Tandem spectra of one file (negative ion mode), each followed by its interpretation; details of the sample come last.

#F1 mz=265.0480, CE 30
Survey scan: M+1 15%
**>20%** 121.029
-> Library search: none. Formula candidates: C9H14O7P- (score 0.83, explains 66%). The first would be C9H15O7P as [M-H]-. RT = 1492 s

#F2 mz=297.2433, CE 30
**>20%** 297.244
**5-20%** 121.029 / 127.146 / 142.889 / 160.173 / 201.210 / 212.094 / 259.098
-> Tentative composition C18H33O3-. The spectrum may be mixed. RT = 1492 s

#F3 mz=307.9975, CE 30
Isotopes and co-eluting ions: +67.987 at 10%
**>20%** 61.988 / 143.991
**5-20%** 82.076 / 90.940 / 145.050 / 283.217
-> Reads as salt cluster ion (C6H9NO9Na3-). This scan alone may not settle the call. Estimated probability 0.93. RT = 1492 s

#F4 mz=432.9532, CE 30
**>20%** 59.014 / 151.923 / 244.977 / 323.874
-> Likely inorganic or metal-containing ion. Estimated probability 0.65. RT = 1493 s

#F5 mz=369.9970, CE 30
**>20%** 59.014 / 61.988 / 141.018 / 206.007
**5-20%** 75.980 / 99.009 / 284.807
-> Reads as magnesium adduct ion (MgC16H9NO6Cl-). Estimated probability 0.51. The spectrum may be mixed. RT = 1493 s

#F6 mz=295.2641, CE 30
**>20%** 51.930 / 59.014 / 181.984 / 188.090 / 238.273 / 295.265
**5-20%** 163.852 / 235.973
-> Tentative composition C19H35O2-. This scan alone may not settle the call. The spectrum may be mixed. RT = 1493 s

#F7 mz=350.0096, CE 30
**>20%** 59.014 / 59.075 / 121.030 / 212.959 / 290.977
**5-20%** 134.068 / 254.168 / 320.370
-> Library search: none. Formula candidates: C13H10N3O5P2- (score 0.13, explains 50%). The spectrum may be mixed. RT = 1493 s

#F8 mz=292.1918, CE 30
**>20%** 59.014 [C2H3O2-] / 61.988 / 193.160 [C13H21O- (loss of C4H5NO2)] / 248.202 [C16H26NO- (loss of CO2)] / 249.185 [C16H25O2- (loss of HNCO)]
**5-20%** 98.025 [C4H4NO2- (loss of C13H22O)] / 128.011 / 146.966 / 166.062 / 207.969 / 208.073 / 232.976 / 236.107 / 292.194 [C17H26NO3- precursor]
-> Tentative composition C17H26NO3-. Another ion of the same compound would help confirm this. Estimated probability 0.64. The spectrum may be mixed. RT = 1494 s

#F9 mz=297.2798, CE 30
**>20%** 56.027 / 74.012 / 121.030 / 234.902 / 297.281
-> Tentative composition C19H37O2-. This scan alone may not settle the call. The spectrum may be mixed. RT = 1494 s

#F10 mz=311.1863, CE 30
**>20%** 61.988 / 83.025 / 146.966 / 223.207 [C15H27O- (loss of C2O4)] / 235.973 / 267.196 [C16H27O3- (loss of CO2)]
**5-20%** 59.014 [C2H3O2-] / 98.025 / 99.028 / 224.210 / 249.188 / 279.917 / 293.177
**<5%** 229.109 [C11H17O5- (loss of C6H10)]
-> Tentative composition C17H27O5-. Estimated probability 0.85. The spectrum may be mixed. RT = 1495 s

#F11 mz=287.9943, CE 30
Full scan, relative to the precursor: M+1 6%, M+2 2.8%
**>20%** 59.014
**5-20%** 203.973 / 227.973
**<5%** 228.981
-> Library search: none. Formula candidates: C8H8N3O5P2- (score 0.68, explains 100%); C6H11NO8PS- (score 0.25, explains 91%). The first would be C8H9N3O5P2 as [M-H]-. If C8H8N3O5P2-: peaks explained: 227.973 C6H4N3O3P2-, 203.973 C4H4N3O3P2-, 59.014 C2H3O2-. Mass differences fit C2H4O2 to 227.973. RT = 1495 s

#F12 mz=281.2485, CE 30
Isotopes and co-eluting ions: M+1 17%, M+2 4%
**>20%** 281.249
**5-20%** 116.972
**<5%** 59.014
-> Tentative composition C18H33O2-. RT = 1496 s

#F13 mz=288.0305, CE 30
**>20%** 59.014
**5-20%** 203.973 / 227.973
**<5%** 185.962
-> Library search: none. Formula candidates: C7H15NO7PS- (score 0.22, explains 78%). The spectrum may be mixed. RT = 1496 s

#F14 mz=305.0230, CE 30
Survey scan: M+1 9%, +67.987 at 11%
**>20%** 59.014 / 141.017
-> Reads as salt cluster ion (C8H12O8Na3-). This scan alone may not settle the call. Estimated probability 0.95. RT = 1496 s

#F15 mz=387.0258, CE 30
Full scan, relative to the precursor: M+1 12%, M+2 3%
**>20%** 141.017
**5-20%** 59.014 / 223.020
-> Reads as salt cluster ion (C10H15O10Na4-). Estimated probability 0.86. RT = 1496 s

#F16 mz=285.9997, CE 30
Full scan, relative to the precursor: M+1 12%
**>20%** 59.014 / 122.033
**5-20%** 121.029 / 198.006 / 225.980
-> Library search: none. Formula candidates: C7H10Cl2N3O5- (score 0.12, explains 86%). Mass differences fit C2H4O2 to 225.980. RT = 1496 s

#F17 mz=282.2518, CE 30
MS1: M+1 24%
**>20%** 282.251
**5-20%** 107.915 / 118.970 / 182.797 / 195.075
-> Tentative composition C18H33O2-. The selected precursor is its M+1 isotope peak. RT = 1496 s

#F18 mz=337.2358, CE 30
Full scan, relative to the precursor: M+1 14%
**>20%** 255.233 [C16H31O2- (loss of C2H3NaO2)]
**5-20%** 59.014 [C2H3O2-] / 276.120
-> Tentative composition C18H34NaO4-. Another ion of the same compound would help confirm this. Estimated probability 0.83. RT = 1496 s

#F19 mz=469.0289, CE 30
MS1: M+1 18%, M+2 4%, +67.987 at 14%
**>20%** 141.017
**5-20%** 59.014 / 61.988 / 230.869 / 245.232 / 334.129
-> Reads as salt cluster ion (C12H18O12Na5-). This scan alone may not settle the call. Estimated probability 0.90. RT = 1497 s

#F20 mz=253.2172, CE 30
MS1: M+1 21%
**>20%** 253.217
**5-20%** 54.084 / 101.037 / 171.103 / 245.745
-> Tentative composition C16H29O2-. This scan alone may not settle the call. RT = 1497 s

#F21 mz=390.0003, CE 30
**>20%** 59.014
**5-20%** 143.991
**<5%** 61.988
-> Reads as salt cluster ion (C8H12NO11Na4-). Estimated probability 0.97. The spectrum may be mixed. RT = 1497 s

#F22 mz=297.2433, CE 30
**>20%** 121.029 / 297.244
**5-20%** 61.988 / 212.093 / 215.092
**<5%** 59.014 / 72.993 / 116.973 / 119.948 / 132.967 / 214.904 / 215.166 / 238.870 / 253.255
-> Ion formula C18H33O3-; adduct and structure open. The spectrum may be mixed. RT = 1497 s

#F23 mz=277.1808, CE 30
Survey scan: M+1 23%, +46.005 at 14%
**>20%** 277.180 [C17H25O3- precursor]
**5-20%** 55.037 / 59.014 [C2H3O2-] / 75.027 / 161.097 [C11H13O- (loss of C6H12O2)]
-> C17H25O3-; most likely C17H26O3 as [M-H]-. No structure assigned. Estimated probability 0.71. RT = 1497 s

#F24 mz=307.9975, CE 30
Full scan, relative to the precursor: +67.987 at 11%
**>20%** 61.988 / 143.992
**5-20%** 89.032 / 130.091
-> Reads as salt cluster ion (C6H9NO9Na3-). This scan alone may not settle the call. Estimated probability 0.94. RT = 1497 s

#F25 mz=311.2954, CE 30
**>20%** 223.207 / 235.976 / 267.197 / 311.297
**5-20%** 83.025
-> C20H39O2-; most likely C20H40O2 as [M-H]-. No structure assigned. The spectrum may be mixed. RT = 1497 s

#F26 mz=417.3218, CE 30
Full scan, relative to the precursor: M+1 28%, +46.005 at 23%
**>20%** 59.014 [C2H3O2-]
**5-20%** 53.037 / 105.973 / 157.162
-> Tentative composition C23H45O6-. Estimated probability 0.89. RT = 1498 s

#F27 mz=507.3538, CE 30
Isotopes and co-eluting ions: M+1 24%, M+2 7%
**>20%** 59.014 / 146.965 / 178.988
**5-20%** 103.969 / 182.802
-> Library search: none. Formula candidates: C26H51O9- (score 0.13, explains 36%). RT = 1498 s

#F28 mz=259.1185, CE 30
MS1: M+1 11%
**>20%** 62.044 / 87.009 [C3H3O3- (loss of C9H16O3)] / 121.030 [C7H5O2- (loss of C5H14O4)] / 166.159 / 259.118 [C12H19O6- precursor]
-> Tentative composition C12H19O6-. Estimated probability 0.90. RT = 1498 s

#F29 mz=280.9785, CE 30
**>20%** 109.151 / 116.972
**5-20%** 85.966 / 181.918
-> Likely inorganic or metal-containing ion. Estimated probability 0.65. The spectrum may be mixed. RT = 1498 s

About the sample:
Organism or sample type: Caenorhabditis elegans
MS platform: Thermo Orbitrap ID-X Tribrid
Study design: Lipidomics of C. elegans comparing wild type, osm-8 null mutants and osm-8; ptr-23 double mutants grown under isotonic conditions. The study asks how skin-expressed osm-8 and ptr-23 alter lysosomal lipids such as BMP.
Medium: NGM plates with OP50, 51 mM NaCl
Genotype: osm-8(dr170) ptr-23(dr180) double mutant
Method: negative mode lipidomics, C18
Time: day 1 adult
Material: whole worms (day 1 adults)
Dataset: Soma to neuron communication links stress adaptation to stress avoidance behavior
